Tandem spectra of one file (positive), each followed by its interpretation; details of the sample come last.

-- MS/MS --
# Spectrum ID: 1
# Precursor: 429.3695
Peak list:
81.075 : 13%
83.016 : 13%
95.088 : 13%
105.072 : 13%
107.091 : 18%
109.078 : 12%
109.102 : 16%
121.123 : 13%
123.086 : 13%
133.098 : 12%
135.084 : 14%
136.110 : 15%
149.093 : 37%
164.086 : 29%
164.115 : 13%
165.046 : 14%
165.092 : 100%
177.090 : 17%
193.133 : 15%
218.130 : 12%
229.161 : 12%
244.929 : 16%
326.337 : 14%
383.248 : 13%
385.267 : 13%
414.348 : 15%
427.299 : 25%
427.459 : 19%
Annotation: Ion formula probably C29H49O2+. This scan alone may not settle the call. Some main peaks are unassigned, so the spectrum may be mixed. Elutes at 12.1 min.

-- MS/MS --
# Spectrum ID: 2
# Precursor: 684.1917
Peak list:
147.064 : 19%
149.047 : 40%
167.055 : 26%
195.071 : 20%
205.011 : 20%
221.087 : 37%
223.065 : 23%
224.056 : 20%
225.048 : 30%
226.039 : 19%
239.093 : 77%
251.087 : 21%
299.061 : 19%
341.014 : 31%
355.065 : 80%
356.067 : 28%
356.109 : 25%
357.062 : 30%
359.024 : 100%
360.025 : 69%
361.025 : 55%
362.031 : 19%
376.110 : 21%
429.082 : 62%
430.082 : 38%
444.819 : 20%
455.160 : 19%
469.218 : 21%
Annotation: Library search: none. Tentative formulas, best first: C34H38NO10S2+, score 0.12. Elutes at 12.5 min.

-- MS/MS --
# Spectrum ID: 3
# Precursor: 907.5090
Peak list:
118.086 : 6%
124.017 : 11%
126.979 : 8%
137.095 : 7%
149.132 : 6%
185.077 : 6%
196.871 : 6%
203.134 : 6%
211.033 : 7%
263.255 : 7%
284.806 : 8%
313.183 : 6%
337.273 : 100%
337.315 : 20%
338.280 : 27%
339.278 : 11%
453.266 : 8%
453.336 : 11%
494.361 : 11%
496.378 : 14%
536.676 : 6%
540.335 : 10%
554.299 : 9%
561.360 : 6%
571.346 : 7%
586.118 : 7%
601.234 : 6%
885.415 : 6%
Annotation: Ion formula probably C45H81O14P2+. Confidence 0.60. Elutes at 8.4 min.
Fragment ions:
  m/z 571.346 C30H51O10+
  m/z 494.361 C29H50O6+•
  m/z 337.273 C21H37O3+
  m/z 149.132 C11H17+
  m/z 126.979 CH4O5P+

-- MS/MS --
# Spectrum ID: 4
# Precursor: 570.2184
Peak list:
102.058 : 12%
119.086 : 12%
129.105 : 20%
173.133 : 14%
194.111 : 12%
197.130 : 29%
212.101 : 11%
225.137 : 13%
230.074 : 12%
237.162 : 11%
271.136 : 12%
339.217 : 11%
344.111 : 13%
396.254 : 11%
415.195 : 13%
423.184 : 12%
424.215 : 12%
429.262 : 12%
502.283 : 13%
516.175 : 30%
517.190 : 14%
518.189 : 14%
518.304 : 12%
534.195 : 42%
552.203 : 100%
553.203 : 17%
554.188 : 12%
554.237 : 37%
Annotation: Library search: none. Formula: undetermined. Low-mass fragments fit 173.133 C13H17+, 119.086 C9H11+. Elutes at 4.3 min.

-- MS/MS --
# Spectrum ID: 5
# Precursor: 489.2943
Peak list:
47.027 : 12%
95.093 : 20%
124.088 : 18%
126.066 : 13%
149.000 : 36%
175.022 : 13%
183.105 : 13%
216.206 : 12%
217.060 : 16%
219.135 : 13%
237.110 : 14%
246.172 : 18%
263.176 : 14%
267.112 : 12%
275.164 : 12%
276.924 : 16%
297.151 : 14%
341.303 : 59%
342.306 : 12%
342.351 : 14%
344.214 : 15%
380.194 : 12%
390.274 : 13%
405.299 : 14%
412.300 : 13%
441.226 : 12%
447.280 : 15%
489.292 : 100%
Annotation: Ion formula probably C23H47NaO7P+. Another ion of the same compound would help confirm this. Elutes at 9.0 min.

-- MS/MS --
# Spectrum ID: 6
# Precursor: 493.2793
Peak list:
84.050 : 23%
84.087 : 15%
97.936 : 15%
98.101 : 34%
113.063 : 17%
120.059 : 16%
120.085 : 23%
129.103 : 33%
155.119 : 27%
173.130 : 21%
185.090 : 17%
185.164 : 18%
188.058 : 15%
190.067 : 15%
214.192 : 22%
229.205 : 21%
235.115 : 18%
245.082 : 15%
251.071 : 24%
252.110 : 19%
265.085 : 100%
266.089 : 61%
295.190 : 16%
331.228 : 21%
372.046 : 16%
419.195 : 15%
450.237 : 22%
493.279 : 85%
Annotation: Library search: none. Formula: undetermined. Precursor loses C6H10O5 to 331.228. Low-mass fragments fit 129.103 C6H13N2O+. Elutes at 3.4 min.

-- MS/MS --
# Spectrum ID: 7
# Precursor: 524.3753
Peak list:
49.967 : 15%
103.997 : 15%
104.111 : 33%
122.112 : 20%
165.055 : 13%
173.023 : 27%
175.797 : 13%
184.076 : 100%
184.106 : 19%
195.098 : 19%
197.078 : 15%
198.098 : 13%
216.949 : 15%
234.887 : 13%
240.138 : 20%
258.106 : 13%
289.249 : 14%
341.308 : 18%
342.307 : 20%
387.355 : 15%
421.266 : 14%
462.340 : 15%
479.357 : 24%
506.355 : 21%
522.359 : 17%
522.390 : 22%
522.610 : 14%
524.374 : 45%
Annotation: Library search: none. Formula: undetermined. Precursor loses CH3NO to 479.357. Elutes at 8.4 min.

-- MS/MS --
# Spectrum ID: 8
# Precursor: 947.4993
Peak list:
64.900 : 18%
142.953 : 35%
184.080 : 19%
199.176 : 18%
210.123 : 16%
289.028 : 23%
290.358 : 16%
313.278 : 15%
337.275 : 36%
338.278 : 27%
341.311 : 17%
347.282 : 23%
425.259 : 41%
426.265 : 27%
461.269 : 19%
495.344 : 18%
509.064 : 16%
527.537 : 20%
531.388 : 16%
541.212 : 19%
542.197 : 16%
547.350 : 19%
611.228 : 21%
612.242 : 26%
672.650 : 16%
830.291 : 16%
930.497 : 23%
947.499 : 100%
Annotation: [M+Na]+ of C45H82O15P2; a weak lead is CCCCCC=CCC=CCCCCCCCC(=O)OCC(O)COP(=O)(O)OCC(O)COP(=O)(O)OCC(O)COC(=O)CCCCCCCC=CCC=CCCCCC or something close to it. Another ion of the same compound would help confirm this. Confidence 0.62. Elutes at 7.9 min.
Fragment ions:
  m/z 947.499 C45H82NaO15P2+ (precursor)
  m/z 930.497 C45H81NaO14P2+•
  m/z 527.537 C34H71O3+
  m/z 337.275 C21H37O3+
  m/z 142.953 C4O4P+

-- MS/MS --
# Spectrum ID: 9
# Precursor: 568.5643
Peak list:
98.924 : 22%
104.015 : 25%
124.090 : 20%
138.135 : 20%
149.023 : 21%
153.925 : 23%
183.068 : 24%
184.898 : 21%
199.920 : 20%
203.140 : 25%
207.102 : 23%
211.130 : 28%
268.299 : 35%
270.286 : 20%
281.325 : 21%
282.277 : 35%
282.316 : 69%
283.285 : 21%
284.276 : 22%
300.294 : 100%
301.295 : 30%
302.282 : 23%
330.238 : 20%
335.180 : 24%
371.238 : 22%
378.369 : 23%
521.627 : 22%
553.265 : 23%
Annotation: Ion formula probably C36H74NO3+. Some main peaks are unassigned, so the spectrum may be mixed. Elutes at 10.9 min.

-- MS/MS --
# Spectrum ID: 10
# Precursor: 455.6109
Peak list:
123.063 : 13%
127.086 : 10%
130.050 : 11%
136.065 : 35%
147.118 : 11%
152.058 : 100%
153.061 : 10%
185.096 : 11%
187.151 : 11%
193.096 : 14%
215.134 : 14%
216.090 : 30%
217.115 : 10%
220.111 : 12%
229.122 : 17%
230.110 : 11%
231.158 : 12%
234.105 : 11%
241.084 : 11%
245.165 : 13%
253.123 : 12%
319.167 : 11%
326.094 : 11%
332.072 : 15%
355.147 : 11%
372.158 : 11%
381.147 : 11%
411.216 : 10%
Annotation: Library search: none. Formula: undetermined. Low-mass fragments fit 147.118 C11H15+, 130.050 C5H8NO3+. Elutes at 2.8 min.

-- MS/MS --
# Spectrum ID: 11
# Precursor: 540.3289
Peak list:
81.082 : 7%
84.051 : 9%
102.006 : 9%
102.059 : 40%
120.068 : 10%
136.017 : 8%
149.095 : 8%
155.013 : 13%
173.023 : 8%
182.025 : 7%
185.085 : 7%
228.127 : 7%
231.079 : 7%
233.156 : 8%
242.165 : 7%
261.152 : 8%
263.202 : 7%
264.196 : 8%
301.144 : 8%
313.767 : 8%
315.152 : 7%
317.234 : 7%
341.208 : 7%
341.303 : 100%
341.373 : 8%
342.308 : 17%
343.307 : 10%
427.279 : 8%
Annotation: Ion formula probably C25H51NO9P+. Likely class: Glycerophospholipids. Confidence 0.84. Elutes at 7.4 min.
Fragment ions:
  m/z 427.279 C20H44O7P+
  m/z 341.303 C21H41O3+
  m/z 341.208 C15H34O6P+
  m/z 317.234 C17H33O5+
  m/z 264.196 C16H26NO2+
  m/z 263.202 C17H27O2+
  m/z 231.079 C10H16O4P+
  m/z 149.095 C10H13O+

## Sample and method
Source: Mus musculus
Instrument: maXis
Preparation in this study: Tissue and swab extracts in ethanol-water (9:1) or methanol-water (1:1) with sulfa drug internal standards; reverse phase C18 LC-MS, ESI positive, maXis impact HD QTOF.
Health: healthy
Extract: ethanol-water (9:1)
Method: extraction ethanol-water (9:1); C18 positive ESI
Sex: female
Genotype: germ free
Project: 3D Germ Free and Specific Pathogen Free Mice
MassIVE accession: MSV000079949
